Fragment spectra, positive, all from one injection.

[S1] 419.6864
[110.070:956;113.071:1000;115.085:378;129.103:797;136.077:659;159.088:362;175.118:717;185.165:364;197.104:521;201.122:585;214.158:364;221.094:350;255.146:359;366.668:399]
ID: Small ions: 115.085 C5H11N2O+, 113.071 C5H9N2O+. No confident formula. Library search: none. Eluted at 152 s.

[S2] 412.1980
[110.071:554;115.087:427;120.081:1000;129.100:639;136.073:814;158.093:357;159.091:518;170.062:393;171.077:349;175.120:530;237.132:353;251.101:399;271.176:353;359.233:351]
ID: Small ions: 115.087 C5H11N2O+. Candidate ion formulas, none certain: C21H26N5O4+ (score 0.28, explains 91%). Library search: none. Eluted at 144 s.

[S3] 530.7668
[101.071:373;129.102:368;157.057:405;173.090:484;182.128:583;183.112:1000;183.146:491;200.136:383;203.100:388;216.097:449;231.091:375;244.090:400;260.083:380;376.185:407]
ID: Small ions: 101.071 C4H9N2O+. No confident formula. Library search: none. Eluted at 82 s.

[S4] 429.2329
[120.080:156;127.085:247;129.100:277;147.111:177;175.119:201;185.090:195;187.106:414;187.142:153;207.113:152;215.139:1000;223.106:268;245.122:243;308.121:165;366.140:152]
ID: No confident formula. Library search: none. Eluted at 91 s.

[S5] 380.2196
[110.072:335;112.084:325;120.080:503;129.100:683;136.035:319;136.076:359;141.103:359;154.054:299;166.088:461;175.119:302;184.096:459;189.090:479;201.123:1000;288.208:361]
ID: Small ions: 141.103 C7H13N2O+. No confident formula. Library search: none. Eluted at 86 s.

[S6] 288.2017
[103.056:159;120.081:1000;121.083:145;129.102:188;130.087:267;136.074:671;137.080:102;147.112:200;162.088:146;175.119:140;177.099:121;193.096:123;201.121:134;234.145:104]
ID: No confident formula. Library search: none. Eluted at 110 s.

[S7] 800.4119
[169.098:166 C8H13N2O2+;217.119:326;226.117:240;297.156:431;325.185:251;368.225:191;396.224:398;397.228:199;465.245:146;483.257:271;548.274:174;566.292:636;584.302:459;800.413:1000 C34H58N9O13+ precursor]
ID: Best ion formula, uncertain: C34H58N9O13+. Eluted at 150 s.

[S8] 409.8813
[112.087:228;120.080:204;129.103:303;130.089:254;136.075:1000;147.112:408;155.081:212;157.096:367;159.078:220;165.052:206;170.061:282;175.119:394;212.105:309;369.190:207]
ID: No confident formula. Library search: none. Eluted at 141 s.

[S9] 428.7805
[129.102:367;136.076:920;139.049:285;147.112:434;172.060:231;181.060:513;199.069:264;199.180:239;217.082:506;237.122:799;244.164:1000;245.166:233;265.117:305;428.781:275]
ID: No confident formula. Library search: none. Eluted at 130 s.

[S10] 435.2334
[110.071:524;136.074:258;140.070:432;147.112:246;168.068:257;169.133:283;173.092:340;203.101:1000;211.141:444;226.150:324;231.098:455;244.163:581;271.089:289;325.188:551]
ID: Small ions: 147.112 C6H15N2O2+. No confident formula. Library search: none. Eluted at 90 s.

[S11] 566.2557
[102.055:224 C4H8NO2+;110.071:253 C5H8N3+;136.076:353 C8H10NO+;167.091:147 C6H15O5+;195.085:122;201.087:1000;219.096:144;221.091:158 C11H13N2O3+;224.115:197 C9H14N5O2+;337.194:178 C14H29N2O7+;394.218:146;422.214:126;465.260:181;493.251:156]
ID: Best ion formula, uncertain: C24H36N7O9+. Eluted at 148 s.

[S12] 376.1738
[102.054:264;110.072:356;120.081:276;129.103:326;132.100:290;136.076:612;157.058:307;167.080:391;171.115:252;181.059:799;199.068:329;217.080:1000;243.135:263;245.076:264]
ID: Small ions: 102.054 C4H8NO2+. No confident formula. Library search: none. Eluted at 68 s.

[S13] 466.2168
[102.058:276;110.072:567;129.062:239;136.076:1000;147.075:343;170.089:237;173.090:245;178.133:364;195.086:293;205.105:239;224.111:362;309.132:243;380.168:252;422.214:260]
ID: Small ions: 147.075 C5H11N2O3+. No confident formula. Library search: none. Eluted at 90 s.

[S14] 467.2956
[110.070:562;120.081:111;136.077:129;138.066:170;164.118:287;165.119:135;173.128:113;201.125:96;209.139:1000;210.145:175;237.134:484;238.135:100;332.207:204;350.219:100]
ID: No confident formula. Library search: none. Eluted at 137 s.

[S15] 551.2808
[120.081:691;129.104:235;130.091:288;136.078:281;147.113:330 C6H15N2O2+;185.130:254;204.136:578;256.122:263;261.125:391;262.125:219 C9H21NNaO6+;291.164:1000;331.146:275;438.235:466;551.281:668 C28H40N4NaO6+ precursor]
ID: C28H40N4NaO6+; most likely C14H20N2O3 as [2M+Na]+. No structure assigned. Another ion of the same compound would help confirm this. Eluted at 113 s.

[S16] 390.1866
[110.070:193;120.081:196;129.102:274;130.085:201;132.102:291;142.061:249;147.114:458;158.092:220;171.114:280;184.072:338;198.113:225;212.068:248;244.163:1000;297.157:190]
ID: No confident formula. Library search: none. Eluted at 105 s.

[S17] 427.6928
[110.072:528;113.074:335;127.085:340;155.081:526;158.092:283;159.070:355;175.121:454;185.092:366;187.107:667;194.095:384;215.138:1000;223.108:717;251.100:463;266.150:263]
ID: No confident formula. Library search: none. Eluted at 96 s.

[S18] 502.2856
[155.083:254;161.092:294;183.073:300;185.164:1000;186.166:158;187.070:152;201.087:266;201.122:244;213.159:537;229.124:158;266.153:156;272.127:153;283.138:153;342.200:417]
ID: No confident formula. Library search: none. Eluted at 87 s.

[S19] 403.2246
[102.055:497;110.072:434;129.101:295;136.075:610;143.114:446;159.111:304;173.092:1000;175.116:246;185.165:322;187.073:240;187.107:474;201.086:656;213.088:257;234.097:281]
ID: Small ions: 102.055 C4H8NO2+. No confident formula. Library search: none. Eluted at 78 s.

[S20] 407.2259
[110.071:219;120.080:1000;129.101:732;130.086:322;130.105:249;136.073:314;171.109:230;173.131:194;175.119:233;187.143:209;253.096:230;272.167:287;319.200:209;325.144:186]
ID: No confident formula. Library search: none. Eluted at 101 s.

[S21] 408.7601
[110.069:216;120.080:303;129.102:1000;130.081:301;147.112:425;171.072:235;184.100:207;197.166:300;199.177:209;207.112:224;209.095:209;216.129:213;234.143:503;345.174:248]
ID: Small ions: 147.112 C6H15N2O2+. No confident formula. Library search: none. Eluted at 110 s.

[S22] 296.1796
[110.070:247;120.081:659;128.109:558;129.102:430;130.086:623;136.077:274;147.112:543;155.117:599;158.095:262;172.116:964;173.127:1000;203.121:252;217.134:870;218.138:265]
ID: Small ions: 147.112 C6H15N2O2+, 128.109 C7H14NO+. No confident formula. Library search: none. Eluted at 105 s.

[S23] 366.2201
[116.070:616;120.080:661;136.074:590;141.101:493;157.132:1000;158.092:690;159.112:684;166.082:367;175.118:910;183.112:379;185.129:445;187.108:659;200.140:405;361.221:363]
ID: Small ions: 116.070 C5H10NO2+. No confident formula. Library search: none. Eluted at 160 s.

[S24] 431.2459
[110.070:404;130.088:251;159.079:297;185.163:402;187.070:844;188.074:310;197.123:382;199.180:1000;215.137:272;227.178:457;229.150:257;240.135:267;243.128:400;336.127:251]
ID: Small ions: 130.088 C6H12NO2+. No confident formula. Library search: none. Eluted at 132 s.

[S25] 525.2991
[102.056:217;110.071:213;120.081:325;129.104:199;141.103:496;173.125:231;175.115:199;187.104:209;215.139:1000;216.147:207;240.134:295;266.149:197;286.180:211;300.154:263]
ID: Small ions: 102.056 C4H8NO2+. Candidate ion formulas, none certain: C27H45N2O6S+ (score 0.09, explains 87%). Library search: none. Eluted at 122 s.

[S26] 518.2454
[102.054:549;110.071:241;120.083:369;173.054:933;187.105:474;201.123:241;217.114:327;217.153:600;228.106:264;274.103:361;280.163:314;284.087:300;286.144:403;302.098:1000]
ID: Small ions: 102.054 C4H8NO2+. No confident formula. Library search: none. Eluted at 88 s.

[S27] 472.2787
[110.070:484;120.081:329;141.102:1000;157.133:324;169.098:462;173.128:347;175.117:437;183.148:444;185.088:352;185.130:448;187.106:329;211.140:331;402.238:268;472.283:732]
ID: No confident formula. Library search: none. Eluted at 84 s.

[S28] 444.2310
[102.055:572 C4H8NO2+;120.080:345;136.075:490 C8H10NO+;157.132:350 C8H17N2O+;183.111:741 C9H15N2O2+;187.072:332 C7H11N2O4+;201.122:1000 C9H17N2O3+;203.063:375;211.107:577 C10H15N2O3+;215.138:391 C10H19N2O3+;232.143:385 C13H18N3O+;244.088:442 C16H10N3+;315.129:426;416.258:332]
ID: Best ion formula, uncertain: C20H34N3O8+. This spectrum alone may not be enough to confirm it. Eluted at 139 s.

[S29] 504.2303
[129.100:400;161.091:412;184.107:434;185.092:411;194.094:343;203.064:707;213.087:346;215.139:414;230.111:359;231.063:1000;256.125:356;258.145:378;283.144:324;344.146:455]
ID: Small ions: 161.091 C6H13N2O3+. No confident formula. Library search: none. Eluted at 62 s.

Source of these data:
Source: Mus musculus
Acquired on: maXis
Preparation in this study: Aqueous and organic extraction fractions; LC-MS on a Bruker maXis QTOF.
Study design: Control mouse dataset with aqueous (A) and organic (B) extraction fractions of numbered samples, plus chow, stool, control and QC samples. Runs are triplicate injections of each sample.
Extract: aqueous
Data set: Mouse dataset
Tags: Mouse
Accession: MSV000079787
